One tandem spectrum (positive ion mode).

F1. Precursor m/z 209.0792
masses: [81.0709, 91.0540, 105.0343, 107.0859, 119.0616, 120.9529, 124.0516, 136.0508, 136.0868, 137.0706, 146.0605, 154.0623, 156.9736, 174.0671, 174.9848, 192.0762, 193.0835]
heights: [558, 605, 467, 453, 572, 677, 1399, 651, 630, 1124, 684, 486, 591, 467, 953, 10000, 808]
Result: Fragments with one fitting formula: 136.0868 C7H10N3+, 91.0540 C7H7+, 81.0709 C6H9+. No formula scored well. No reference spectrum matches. Eluted at 47 s.

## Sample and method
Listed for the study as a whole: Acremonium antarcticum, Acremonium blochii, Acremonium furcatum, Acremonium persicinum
Instrument: impact HD
Preparation in this study: Fungi grown on Cheerios-based medium, extracted, analysed by LC-MS/MS on a Bruker impact HD QTOF.
Medium: Cheerios-based medium
Method: LC-MS/MS, Bruker impact HD
Data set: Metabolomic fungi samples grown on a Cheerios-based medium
Keywords: Metabolomic, fungi, Microbes, Cheerios
Accession: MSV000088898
